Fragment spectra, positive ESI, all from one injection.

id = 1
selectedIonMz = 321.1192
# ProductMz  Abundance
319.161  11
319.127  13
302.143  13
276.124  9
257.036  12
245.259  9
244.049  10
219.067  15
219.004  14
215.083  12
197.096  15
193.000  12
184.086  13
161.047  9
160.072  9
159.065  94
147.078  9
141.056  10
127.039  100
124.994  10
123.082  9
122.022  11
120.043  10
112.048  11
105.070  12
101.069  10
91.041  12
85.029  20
Best ion formula, uncertain: C13H21O9+. Observed at 1.4 min.
Peak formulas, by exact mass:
m/z 85.029 C4H5O2+
m/z 105.070 C8H9+
m/z 123.082 C8H11O+
m/z 127.039 C6H7O3+
m/z 141.056 C7H9O3+
m/z 159.065 C7H11O4+
m/z 219.067 C12H11O4+

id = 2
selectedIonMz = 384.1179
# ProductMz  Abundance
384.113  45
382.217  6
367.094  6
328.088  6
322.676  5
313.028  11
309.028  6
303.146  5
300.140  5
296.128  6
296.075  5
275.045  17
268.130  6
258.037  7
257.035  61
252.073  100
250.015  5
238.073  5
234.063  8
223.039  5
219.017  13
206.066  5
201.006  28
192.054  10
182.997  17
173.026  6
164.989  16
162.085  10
[M+H]+ of C14H17N5O8; a weak lead is S-N6-succinyladenosine, O=C(O)CC(Nc1ncnc2c1ncn2C1OC(CO)C(O)C1O)C(=O)O or something close to it. A better scan would help confirm this. Observed at 1.4 min.
Ranked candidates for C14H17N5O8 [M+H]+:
S-N6-succinyladenosine, O=C(O)CC(Nc1ncnc2c1ncn2C1OC(CO)C(O)C1O)C(=O)O (0.42)
none of these (0.58)
Peak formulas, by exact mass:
m/z 192.054 C9H8N2O3+•
m/z 206.066 C7H12NO6+
m/z 252.073 C9H10N5O4+
m/z 268.130 C12H18N3O4+
m/z 313.028 C9H7N5O8+•
m/z 328.088 C11H14N5O7+ (C3H4O lost)
m/z 384.113 C14H18N5O8+ precursor

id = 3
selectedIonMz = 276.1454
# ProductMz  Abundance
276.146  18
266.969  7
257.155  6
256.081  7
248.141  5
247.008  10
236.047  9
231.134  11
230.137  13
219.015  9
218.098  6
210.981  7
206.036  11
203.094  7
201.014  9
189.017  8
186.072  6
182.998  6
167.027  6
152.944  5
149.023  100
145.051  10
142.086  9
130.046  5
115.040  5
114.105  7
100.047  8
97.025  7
Best ion formula, uncertain: C12H22NO6+. A better scan would help confirm this. Observed at 1.4 min.
Peak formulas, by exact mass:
m/z 115.040 C5H7O3+
m/z 142.086 C7H12NO2+
m/z 145.051 C6H9O4+
m/z 149.023 C8H5O3+
m/z 276.146 C12H22NO6+ precursor

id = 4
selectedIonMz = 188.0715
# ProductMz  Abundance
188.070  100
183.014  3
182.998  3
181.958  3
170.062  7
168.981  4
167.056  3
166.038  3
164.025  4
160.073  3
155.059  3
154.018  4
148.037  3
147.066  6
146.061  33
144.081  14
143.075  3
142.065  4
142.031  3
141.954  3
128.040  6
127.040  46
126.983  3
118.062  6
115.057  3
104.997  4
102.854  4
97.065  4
Composition C11H10NO2+; not identified further. Observed at 1.4 min.

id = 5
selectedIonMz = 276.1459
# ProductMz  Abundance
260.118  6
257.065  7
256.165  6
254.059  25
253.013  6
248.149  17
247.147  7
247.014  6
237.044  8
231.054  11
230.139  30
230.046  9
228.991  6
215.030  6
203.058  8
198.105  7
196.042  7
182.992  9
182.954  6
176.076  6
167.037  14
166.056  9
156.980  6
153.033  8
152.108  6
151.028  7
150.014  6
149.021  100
Best ion formula, uncertain: C12H22NO6+. A better scan would help confirm this. Much of the strong signal is not assigned to this ion. Observed at 1.4 min.

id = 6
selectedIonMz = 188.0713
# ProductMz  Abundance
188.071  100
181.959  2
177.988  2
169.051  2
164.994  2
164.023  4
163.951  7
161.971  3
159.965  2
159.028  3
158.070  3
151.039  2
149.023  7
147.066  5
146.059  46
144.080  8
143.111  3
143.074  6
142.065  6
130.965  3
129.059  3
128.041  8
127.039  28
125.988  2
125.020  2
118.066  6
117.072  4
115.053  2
Composition C11H10NO2+; not identified further. Observed at 1.4 min.

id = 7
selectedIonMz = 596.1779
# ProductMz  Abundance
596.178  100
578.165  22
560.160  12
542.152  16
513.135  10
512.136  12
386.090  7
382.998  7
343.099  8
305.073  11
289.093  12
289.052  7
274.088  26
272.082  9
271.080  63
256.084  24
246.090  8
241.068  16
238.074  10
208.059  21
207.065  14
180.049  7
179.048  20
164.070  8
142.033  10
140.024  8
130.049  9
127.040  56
Losses from the precursor: H2O to 578.165. Low-mass fragments fit 127.040 C6H7O3+. Formula: undetermined. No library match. Observed at 1.4 min.

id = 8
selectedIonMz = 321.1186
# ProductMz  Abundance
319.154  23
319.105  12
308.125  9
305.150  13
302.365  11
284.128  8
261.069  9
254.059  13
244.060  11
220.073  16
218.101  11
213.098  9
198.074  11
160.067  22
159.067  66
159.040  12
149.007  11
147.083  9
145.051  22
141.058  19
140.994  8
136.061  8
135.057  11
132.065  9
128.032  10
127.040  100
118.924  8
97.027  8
Best ion formula, uncertain: C13H21O9+. Much of the strong signal is not assigned to this ion. Observed at 1.4 min.

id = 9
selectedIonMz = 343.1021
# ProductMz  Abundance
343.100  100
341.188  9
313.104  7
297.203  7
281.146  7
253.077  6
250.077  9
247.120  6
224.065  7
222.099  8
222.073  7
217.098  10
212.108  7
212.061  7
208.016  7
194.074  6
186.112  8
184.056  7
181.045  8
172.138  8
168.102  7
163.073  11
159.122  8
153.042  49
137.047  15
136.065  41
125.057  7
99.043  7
Tentative formulas, best first: C14H14F3N4O3+ (87% of fragment height). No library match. Observed at 1.4 min.

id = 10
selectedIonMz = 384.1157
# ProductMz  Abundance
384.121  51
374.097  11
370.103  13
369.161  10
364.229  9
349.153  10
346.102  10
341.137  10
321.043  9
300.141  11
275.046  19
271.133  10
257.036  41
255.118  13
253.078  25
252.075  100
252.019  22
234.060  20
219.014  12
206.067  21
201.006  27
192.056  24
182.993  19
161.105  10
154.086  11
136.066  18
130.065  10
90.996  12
Low-mass fragments fit 130.065 C9H8N+. Formula: undetermined. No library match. Observed at 1.4 min.

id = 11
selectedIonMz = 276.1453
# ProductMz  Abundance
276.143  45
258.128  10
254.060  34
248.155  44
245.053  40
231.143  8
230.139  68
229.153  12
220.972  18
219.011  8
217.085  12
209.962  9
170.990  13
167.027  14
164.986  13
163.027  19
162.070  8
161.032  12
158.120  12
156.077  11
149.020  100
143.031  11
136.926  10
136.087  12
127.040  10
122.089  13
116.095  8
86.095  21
Best ion formula, uncertain: C12H22NO6+. This spectrum alone may not be enough to confirm it. Much of the strong signal is not assigned to this ion. Observed at 1.4 min.

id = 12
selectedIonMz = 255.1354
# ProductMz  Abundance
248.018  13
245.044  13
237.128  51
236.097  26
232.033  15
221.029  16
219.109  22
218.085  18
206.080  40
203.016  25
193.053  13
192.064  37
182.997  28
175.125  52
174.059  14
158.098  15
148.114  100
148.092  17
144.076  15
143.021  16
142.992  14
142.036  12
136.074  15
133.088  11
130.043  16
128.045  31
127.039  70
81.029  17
Composition C12H19N2O4+; not identified further. A better scan would help confirm this. Much of the strong signal is not assigned to this ion. Observed at 1.4 min.

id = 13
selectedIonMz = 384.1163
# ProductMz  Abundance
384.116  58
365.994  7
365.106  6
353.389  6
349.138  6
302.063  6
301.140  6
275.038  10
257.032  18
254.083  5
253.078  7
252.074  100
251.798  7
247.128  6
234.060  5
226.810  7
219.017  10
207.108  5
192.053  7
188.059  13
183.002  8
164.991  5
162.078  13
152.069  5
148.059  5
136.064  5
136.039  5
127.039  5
Tentatively S-N6-succinyladenosine, O=C(O)CC(Nc1ncnc2c1ncn2C1OC(CO)C(O)C1O)C(=O)O (C14H17N5O8, [M+H]+). Class: Purine nucleosides. Observed at 1.4 min.
Ranked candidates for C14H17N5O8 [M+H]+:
S-N6-succinyladenosine, O=C(O)CC(Nc1ncnc2c1ncn2C1OC(CO)C(O)C1O)C(=O)O (0.55)
none of these (0.45)
Peak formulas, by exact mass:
m/z 127.039 C6H7O3+
m/z 136.039 C7H6NO2+
m/z 162.078 C7H8N5+
m/z 188.059 C10H8N2O2+•
m/z 252.074 C9H10N5O4+
m/z 302.063 C10H12N3O8+ (C4H6N2 lost)
m/z 384.116 C14H18N5O8+ precursor

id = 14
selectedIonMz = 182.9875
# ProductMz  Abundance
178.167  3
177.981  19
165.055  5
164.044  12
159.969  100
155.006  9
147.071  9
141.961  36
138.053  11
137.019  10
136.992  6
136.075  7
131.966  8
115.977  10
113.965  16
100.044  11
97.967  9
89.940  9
Reads as inorganic or metal-containing ion. Observed at 1.4 min.

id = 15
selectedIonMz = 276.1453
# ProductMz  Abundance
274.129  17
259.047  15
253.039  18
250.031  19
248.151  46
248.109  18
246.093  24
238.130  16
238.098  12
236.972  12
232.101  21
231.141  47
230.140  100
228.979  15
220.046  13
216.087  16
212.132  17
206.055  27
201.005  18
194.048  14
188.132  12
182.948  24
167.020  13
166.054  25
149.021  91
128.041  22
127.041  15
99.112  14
Losses from the precursor: CO to 248.151, CH2O2 to 230.140. Formula: undetermined. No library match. Observed at 1.4 min.

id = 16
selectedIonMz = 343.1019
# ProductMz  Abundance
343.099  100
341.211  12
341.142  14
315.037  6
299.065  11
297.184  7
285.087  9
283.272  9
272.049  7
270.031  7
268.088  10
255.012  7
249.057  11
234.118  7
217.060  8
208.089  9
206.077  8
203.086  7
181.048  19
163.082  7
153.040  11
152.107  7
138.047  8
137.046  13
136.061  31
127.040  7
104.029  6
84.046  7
Best ion formula, uncertain: C13H20NaO9+. This ion alone may not settle the call. Observed at 1.4 min.

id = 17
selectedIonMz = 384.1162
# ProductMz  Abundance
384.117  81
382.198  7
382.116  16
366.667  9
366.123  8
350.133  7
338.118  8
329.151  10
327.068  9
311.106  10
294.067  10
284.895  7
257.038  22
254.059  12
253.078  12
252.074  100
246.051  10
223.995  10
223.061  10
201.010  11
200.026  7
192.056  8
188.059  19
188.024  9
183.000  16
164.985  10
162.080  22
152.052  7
Tentatively S-N6-succinyladenosine, O=C(O)CC(Nc1ncnc2c1ncn2C1OC(CO)C(O)C1O)C(=O)O (C14H17N5O8, [M+H]+). Observed at 1.4 min.
Ranked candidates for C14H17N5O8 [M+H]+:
S-N6-succinyladenosine, O=C(O)CC(Nc1ncnc2c1ncn2C1OC(CO)C(O)C1O)C(=O)O (0.57)
none of these (0.43)
Peak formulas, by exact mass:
m/z 162.080 C9H10N2O+•
m/z 188.059 C10H8N2O2+•
m/z 246.051 C11H8N3O4+
m/z 252.074 C9H10N5O4+
m/z 294.067 C7H12N5O8+ (C7H6 lost)
m/z 384.117 C14H18N5O8+ precursor

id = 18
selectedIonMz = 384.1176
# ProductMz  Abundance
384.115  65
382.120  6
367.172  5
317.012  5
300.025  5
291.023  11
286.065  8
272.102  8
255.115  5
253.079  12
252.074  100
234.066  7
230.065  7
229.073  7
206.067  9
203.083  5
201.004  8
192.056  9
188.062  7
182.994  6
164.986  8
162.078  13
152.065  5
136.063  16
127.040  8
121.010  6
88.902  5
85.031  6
[M+H]+ of C14H17N5O8; a weak lead is S-N6-succinyladenosine, O=C(O)CC(Nc1ncnc2c1ncn2C1OC(CO)C(O)C1O)C(=O)O or something close to it. Observed at 1.5 min.
Ranked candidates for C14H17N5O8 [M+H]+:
S-N6-succinyladenosine, O=C(O)CC(Nc1ncnc2c1ncn2C1OC(CO)C(O)C1O)C(=O)O (0.43)
none of these (0.57)
Peak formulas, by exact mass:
m/z 127.040 C6H7O3+
m/z 136.063 C7H8N2O+•
m/z 162.078 C7H8N5+
m/z 201.004 C7H5O7+
m/z 203.083 C11H11N2O2+
m/z 229.073 C11H9N4O2+
m/z 252.074 C9H10N5O4+
m/z 384.115 C14H18N5O8+ precursor

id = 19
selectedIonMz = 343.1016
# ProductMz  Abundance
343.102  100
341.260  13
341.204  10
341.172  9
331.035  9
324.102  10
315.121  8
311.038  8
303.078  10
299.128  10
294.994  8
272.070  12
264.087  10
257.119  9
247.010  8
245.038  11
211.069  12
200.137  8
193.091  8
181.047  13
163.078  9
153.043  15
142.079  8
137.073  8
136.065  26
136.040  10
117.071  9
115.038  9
Best ion formula, uncertain: C13H20NaO9+. This ion alone may not settle the call. Observed at 1.5 min.

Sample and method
Organism or sample type: Mus musculus
MS platform: maXis
Sample: material: liver; treatment: poly I:C, no Streptococcus
Data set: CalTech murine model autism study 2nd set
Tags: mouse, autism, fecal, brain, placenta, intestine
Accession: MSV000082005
